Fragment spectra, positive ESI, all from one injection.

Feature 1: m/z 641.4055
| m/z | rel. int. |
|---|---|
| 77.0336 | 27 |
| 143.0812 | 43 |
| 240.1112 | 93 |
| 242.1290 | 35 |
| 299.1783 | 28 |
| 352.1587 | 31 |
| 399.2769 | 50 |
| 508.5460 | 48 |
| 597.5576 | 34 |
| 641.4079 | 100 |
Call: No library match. Formula: undetermined. By mass alone: 143.0812 C6H11N2O2+. It comes off at 10.5 min.

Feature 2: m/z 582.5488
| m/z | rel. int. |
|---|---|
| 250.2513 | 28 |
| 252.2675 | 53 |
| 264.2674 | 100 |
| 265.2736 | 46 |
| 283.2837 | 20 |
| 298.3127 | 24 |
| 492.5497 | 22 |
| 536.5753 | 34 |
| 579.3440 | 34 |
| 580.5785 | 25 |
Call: Best ion formula, uncertain: C36H72NO4+. A better scan would help confirm this. Some main peaks are unassigned, so the spectrum may be mixed. It comes off at 10.5 min.

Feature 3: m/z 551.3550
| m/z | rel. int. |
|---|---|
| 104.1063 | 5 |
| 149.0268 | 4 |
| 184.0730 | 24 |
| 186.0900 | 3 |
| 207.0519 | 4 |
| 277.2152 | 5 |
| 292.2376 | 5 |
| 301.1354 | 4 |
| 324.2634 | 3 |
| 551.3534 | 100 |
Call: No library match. Formula: undetermined. By mass alone: 104.1063 C5H14NO+. Commonly read as 104.1063 (choline), though other structures fit. It comes off at 7.5 min.

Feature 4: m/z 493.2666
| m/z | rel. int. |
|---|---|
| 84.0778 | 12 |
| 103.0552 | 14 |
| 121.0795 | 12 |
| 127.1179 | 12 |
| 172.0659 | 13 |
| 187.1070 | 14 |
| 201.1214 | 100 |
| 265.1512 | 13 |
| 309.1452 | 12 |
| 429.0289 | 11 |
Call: Best ion formula, uncertain: C24H37N4O7+. A better scan would help confirm this. It comes off at 3.9 min.

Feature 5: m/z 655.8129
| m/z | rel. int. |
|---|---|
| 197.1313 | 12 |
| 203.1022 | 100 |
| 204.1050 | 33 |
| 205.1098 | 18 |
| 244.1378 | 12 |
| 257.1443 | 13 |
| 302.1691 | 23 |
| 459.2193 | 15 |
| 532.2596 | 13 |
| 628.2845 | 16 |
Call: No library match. Formula: undetermined. It comes off at 4.0 min.

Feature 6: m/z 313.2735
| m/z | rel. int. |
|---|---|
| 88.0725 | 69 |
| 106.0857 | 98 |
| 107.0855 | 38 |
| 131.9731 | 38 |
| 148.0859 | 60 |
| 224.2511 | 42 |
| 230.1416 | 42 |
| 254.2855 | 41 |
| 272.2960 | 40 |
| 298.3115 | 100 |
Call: Best ion formula, uncertain: C19H37O3+. Some main peaks are unassigned, so the spectrum may be mixed. It comes off at 6.7 min.

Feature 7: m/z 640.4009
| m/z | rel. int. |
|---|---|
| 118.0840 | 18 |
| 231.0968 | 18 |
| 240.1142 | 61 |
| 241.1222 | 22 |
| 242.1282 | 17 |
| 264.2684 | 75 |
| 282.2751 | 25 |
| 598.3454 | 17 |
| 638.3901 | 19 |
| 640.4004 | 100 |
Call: Best ion formula, uncertain: C42H50N5O+. It comes off at 11.7 min.

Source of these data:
Study organism: Pseudomonas aeruginosa group
MS platform: maXis
Setting: pH 8
Material: sputum culture in artificial CF medium
Health: cystic fibrosis
Project: WinCF pH Experiments
